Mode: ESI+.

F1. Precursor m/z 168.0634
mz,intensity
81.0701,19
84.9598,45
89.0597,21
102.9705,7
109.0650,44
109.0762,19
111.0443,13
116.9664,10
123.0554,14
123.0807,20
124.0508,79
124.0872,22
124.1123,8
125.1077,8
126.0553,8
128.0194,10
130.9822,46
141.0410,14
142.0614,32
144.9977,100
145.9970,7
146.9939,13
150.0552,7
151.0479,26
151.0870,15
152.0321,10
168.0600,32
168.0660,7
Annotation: The ion is C6H11NNaO3+. This ion alone may not settle the call. Eluted at 0.4 min.

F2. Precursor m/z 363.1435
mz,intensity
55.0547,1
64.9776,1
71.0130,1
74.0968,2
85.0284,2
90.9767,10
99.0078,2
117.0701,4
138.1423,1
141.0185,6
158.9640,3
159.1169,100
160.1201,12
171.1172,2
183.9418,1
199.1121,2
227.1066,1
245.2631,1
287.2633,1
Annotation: Tentative composition C19H23O7+. Eluted at 3.0 min.
Annotated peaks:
- 159.1169 C12H15+
- 141.0185 C6H5O4+
- 117.0701 C9H9+

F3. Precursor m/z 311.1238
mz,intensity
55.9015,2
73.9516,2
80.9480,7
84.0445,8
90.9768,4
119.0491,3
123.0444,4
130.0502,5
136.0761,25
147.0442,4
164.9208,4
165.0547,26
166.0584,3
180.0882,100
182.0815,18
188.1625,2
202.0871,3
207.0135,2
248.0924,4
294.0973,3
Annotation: [M+H]+ of C14H18N2O6: Glutamyltyrosine, NC(CCC(=O)NC(Cc1ccc(O)cc1)C(=O)O)C(=O)O. Eluted at 0.6 min.

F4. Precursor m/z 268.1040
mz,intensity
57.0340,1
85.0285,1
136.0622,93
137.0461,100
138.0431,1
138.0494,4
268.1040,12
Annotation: [M+H]+ of C10H13N5O4, probably Adenosine, Nc1ncnc2c1ncn2C1OC(CO)C(O)C1O. Likely class: Purine nucleosides. Eluted at 0.3 min.
Candidates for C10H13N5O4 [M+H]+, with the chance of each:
- Adenosine, Nc1ncnc2c1ncn2C1OC(CO)C(O)C1O, p=0.80
- something else, p=0.20
Annotated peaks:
- 268.1040 precursor
- 137.0461 C5H5N4O+
- 136.0622 C5H6N5+ protonated adenine

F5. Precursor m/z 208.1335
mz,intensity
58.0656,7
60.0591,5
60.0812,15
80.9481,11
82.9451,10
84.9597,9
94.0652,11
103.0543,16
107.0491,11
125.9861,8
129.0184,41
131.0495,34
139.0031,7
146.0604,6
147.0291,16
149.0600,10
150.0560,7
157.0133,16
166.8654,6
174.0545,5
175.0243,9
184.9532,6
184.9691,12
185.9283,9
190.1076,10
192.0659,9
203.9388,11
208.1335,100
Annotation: The ion is C12H18NO2+. Eluted at 0.7 min.

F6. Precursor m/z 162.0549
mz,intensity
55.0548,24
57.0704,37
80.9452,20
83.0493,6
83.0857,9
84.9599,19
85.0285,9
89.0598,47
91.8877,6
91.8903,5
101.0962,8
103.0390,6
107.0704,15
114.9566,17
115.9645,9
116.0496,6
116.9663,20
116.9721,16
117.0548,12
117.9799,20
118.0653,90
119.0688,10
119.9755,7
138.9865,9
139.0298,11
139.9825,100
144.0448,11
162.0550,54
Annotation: C9H8NO2+; most likely C9H7NO2 as [M+H]+. No structure assigned. Much of the strong signal is not assigned to this ion. Eluted at 2.6 min.

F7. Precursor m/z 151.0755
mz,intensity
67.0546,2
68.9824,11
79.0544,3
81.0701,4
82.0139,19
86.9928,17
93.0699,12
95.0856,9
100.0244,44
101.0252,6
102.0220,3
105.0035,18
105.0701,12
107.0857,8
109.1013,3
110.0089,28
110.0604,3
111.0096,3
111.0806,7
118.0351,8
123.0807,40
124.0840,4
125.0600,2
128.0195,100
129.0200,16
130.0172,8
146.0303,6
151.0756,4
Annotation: The ion is C9H11O2+. May be an in-source fragment. Much of the strong signal is not assigned to this ion. Eluted at 2.6 min.

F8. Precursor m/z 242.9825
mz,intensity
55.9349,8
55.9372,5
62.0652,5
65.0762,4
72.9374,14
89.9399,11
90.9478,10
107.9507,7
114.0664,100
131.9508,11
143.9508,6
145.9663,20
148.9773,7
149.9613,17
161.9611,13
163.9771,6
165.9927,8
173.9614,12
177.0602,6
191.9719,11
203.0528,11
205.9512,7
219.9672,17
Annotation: Likely inorganic or metal-containing ion. Eluted at 0.7 min.

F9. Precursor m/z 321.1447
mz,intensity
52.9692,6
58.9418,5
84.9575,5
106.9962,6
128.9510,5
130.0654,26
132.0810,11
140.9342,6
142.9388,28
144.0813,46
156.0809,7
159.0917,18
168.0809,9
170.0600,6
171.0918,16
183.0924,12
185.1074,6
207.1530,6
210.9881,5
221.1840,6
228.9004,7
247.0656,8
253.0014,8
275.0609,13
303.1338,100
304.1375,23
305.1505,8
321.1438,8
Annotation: Tentative composition C16H21N2O5+. This scan alone may not settle the call. Eluted at 1.0 min.
Annotated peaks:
- 321.1438 precursor
- 303.1338 C16H19N2O4+ (loss of H2O)
- 185.1074 C12H13N2+
- 183.0924 C12H11N2+
- 171.0918 C11H11N2+
- 170.0600 C11H8NO+
- 168.0809 C12H10N+
- 159.0917 C10H11N2+
- 156.0809 C11H10N+
- 144.0813 C10H10N+
- 132.0810 C9H10N+
- 130.0654 C9H8N+

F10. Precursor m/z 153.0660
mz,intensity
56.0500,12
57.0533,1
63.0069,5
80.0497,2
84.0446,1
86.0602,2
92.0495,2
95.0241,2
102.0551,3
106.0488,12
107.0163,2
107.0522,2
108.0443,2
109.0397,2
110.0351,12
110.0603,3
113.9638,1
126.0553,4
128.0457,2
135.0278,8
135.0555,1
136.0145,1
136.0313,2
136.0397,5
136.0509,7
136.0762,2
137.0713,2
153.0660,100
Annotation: C7H9N2O2+; most likely C7H8N2O2 as [M+H]+. No structure assigned. Eluted at 0.3 min.

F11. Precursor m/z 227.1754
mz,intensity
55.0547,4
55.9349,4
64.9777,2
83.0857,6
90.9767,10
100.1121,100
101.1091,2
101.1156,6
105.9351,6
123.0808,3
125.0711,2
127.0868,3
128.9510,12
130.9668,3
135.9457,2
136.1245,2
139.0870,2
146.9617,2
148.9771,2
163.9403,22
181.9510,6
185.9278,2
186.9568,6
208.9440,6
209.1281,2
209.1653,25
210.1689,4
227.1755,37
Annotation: Tentative composition C12H23N2O2+. Eluted at 1.2 min.
Candidates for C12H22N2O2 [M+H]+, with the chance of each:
- 1,8-diazacyclotetradecane-2,7-dione, O=C1CCCCC(=O)NCCCCCCN1, p=0.42
- something else, p=0.58
Annotated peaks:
- 227.1755 precursor
- 209.1653 C12H21N2O+ (loss of H2O)
- 100.1121 C6H14N+
- 83.0857 C6H11+
- 55.0547 C4H7+

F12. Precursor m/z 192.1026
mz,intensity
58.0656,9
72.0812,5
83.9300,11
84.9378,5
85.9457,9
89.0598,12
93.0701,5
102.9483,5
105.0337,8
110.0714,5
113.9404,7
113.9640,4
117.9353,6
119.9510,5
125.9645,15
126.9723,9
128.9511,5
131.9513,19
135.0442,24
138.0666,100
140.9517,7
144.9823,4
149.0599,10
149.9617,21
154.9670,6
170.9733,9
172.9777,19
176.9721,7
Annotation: Tentative composition C11H14NO2+. This scan alone may not settle the call. Eluted at 2.5 min.

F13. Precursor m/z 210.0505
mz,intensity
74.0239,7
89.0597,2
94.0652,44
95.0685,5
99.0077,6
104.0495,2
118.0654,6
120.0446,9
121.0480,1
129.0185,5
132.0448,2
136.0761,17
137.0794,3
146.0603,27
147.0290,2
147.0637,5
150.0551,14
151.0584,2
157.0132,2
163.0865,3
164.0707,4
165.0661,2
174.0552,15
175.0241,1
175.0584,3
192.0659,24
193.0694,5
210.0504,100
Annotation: Fragments with one fitting formula: 129.0185 C5H5O4+, 99.0077 C4H3O3+, 74.0239 C2H4NO2+. No formula scored well. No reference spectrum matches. Eluted at 0.5 min.

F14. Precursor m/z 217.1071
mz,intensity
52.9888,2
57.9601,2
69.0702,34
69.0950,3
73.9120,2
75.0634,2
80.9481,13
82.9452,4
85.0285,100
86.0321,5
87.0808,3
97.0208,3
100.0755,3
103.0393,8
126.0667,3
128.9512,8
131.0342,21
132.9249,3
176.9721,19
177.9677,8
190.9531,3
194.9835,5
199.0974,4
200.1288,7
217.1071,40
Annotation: C10H17O5+; most likely C10H16O5 as [M+H]+. No structure assigned. This scan alone may not settle the call. Eluted at 2.1 min.
Annotated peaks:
- 217.1071 precursor
- 131.0342 C5H7O4+ (loss of C5H10O)
- 103.0393 C4H7O3+
- 85.0285 C4H5O2+
- 69.0702 C5H9+

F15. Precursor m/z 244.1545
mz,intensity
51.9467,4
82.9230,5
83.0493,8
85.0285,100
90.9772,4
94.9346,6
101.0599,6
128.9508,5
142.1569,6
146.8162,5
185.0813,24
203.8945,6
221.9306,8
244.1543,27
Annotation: The ion is C12H22NO4+. This scan alone may not settle the call. Eluted at 1.3 min.
Annotated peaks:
- 244.1543 precursor
- 185.0813 C9H13O4+ (loss of C3H9N)
- 101.0599 C5H9O2+
- 85.0285 C4H5O2+
- 83.0493 C5H7O+

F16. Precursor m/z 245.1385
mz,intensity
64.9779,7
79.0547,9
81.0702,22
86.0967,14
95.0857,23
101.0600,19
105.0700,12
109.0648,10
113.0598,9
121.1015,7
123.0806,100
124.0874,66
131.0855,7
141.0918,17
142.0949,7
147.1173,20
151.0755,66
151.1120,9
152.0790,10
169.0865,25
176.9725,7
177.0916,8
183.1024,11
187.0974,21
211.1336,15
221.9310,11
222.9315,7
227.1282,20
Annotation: Losses from the precursor: H2O to 227.1282. Fragments with one fitting formula: 169.0865 C9H13O3+, 151.1120 C10H15O+, 124.0874 C6H10N3+, 123.0806 C8H11O+, 121.1015 C9H13+, 113.0598 C6H9O2+, 109.0648 C7H9O+, 101.0600 C5H9O2+, 95.0857 C7H11+, 86.0967 C5H12N+, 81.0702 C6H9+, 79.0547 C6H7+. No formula scored well. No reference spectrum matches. Eluted at 2.4 min.

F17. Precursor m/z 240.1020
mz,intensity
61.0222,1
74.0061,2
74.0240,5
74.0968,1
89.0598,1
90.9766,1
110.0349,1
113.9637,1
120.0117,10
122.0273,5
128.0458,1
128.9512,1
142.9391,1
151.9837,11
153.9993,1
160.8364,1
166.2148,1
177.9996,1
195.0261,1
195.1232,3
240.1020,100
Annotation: Fragments with one fitting formula: 89.0598 C4H9O2+, 74.0968 C4H12N+, 74.0240 C2H4NO2+. No formula scored well. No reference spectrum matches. Eluted at 0.5 min.

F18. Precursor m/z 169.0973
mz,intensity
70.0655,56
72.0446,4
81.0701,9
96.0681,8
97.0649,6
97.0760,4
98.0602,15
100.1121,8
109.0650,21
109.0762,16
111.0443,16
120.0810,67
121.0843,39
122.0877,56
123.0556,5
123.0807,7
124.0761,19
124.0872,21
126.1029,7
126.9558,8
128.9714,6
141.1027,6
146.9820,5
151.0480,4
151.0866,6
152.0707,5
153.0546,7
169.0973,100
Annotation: The ion is C8H13N2O2+. Eluted at 0.5 min.

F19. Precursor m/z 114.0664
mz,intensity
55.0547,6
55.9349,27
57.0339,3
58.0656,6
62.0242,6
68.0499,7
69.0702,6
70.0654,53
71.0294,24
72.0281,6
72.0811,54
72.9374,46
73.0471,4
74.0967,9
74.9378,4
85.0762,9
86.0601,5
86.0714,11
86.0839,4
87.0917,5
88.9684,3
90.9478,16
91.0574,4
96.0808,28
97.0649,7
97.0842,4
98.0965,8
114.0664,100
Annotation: C4H8N3O+; most likely C4H7N3O as [M+H]+. No structure assigned. Eluted at 2.6 min.

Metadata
Organism or sample type: Homo sapiens
Instrument: Q Exactive
Study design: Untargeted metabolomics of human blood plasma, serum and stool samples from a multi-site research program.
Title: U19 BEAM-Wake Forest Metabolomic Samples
